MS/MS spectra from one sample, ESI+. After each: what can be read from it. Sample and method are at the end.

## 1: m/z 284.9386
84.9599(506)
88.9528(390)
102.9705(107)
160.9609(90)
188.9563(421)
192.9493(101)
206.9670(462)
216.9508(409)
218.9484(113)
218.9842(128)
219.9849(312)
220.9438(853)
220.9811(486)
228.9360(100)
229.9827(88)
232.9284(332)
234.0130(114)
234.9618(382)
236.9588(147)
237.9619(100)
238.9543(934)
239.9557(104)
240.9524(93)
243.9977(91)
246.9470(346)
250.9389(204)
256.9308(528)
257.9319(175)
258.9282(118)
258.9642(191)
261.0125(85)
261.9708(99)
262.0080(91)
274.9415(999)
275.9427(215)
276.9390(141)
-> Likely inorganic or metal-containing ion. RT = 33 s

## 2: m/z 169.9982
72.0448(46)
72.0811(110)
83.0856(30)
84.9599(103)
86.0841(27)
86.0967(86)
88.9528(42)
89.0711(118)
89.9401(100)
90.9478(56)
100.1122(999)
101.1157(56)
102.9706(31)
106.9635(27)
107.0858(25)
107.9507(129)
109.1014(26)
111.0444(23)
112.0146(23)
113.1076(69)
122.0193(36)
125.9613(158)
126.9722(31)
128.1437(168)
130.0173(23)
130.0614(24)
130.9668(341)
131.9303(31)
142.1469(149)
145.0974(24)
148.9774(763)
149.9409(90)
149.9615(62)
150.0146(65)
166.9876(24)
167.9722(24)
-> Not annotated. RT = 30 s

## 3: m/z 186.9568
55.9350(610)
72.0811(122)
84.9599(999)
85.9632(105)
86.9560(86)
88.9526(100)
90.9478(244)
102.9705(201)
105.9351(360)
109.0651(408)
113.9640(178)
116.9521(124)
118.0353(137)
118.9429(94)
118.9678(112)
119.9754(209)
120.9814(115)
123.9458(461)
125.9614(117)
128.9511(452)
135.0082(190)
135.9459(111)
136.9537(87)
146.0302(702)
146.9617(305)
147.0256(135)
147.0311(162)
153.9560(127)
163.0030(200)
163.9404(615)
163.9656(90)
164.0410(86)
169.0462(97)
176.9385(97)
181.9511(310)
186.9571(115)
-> Likely inorganic or metal-containing ion. RT = 32 s

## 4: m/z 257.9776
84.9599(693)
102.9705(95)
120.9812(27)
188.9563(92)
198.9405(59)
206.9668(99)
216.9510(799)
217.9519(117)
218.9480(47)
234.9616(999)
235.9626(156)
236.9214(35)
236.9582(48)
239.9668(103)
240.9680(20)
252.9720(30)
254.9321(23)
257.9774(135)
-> Likely inorganic or metal-containing ion. RT = 32 s

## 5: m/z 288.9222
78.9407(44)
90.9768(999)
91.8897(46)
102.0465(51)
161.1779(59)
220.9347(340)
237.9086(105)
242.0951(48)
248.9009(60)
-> Likely inorganic or metal-containing ion. RT = 30 s

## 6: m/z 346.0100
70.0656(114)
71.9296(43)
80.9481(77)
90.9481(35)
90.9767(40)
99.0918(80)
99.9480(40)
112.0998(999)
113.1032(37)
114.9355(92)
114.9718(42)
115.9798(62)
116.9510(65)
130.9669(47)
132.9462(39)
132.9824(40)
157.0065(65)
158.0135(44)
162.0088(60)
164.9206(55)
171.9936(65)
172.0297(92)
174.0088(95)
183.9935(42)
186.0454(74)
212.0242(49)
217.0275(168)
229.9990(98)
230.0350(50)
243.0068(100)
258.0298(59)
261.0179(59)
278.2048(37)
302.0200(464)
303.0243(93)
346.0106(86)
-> Likely iron adduct ion: FeC10H14N2O8+. This scan alone may not settle the call. RT = 25 s

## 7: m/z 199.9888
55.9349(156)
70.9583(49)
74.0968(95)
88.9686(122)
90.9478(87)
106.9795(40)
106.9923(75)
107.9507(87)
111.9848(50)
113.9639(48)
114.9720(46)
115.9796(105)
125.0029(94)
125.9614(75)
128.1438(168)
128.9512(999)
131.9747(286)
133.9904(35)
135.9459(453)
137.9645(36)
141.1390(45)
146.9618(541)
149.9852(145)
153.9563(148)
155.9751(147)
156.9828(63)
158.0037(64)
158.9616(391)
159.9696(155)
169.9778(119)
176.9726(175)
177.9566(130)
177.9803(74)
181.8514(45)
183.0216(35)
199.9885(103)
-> Likely inorganic or metal-containing ion. RT = 26 s

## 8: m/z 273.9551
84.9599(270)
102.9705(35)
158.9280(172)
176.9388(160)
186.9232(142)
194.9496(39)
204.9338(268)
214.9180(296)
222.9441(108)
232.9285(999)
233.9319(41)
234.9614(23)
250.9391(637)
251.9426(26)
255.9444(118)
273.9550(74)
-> Likely inorganic or metal-containing ion. RT = 33 s

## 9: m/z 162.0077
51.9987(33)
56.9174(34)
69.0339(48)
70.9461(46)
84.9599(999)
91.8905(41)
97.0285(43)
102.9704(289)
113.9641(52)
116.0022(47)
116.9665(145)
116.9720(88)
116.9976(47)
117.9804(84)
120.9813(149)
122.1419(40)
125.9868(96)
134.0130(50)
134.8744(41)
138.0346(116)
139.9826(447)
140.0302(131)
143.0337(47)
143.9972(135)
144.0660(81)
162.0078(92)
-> Likely inorganic or metal-containing ion. RT = 27 s

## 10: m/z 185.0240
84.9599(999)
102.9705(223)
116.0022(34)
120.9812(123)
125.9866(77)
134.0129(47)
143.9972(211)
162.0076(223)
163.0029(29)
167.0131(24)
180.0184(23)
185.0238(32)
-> Likely calcium adduct ion: CaC5H9N2O3+. RT = 32 s

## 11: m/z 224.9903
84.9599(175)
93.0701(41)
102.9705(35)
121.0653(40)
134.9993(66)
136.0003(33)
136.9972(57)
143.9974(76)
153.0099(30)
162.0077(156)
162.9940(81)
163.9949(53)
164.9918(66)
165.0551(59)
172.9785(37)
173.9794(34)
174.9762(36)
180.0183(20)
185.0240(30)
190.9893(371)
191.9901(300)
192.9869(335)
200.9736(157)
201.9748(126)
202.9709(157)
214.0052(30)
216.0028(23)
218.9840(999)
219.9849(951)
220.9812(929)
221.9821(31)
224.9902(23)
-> Likely iron adduct ion: FeC8H11NOS+. RT = 33 s

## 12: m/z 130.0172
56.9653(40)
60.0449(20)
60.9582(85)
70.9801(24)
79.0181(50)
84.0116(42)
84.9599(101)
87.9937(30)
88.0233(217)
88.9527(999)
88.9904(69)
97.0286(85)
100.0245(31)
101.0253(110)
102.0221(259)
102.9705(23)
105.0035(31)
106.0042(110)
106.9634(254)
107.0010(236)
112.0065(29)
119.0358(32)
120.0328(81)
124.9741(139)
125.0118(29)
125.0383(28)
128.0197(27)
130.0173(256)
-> Mass differences fit CO to 102.0221, C2H7N to 84.9599. RT = 33 s

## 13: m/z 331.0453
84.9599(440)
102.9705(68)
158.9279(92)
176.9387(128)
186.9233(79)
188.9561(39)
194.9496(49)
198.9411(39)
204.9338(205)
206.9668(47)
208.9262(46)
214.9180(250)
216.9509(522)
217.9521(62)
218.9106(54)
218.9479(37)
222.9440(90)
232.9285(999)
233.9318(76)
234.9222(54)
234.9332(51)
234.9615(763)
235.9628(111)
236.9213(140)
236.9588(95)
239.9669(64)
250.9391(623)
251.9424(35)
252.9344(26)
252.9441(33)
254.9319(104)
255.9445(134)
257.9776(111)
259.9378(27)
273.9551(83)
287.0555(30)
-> Likely inorganic or metal-containing ion. RT = 32 s

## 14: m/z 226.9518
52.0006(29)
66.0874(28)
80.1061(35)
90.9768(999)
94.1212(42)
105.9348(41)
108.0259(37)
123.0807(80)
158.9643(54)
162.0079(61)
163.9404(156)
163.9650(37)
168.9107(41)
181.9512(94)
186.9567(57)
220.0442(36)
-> Likely inorganic or metal-containing ion. RT = 31 s

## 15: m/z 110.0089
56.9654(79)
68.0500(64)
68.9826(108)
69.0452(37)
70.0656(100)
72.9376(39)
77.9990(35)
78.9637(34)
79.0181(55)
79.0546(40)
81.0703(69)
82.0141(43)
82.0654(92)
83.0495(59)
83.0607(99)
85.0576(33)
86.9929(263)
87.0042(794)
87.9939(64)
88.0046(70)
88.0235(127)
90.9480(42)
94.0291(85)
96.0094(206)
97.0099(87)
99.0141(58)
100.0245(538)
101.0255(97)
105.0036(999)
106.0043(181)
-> Likely magnesium adduct ion: MgC3H4NO2+. RT = 27 s

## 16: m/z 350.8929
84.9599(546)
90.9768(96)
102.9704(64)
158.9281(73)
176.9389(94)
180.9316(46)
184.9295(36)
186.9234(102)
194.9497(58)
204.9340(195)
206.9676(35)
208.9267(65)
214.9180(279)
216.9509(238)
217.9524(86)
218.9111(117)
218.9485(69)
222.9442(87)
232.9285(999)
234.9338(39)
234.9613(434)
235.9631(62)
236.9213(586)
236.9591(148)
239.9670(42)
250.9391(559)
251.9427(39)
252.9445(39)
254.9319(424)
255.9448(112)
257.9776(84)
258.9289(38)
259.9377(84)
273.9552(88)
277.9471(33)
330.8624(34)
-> Likely inorganic or metal-containing ion. RT = 32 s

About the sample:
Sample origin: Rattus norvegicus
Instrument: Q Exactive
Sex: male
Project: Nicotine Feeding Response Metabolomics
Tags: nicotine, untargetted metabolomics
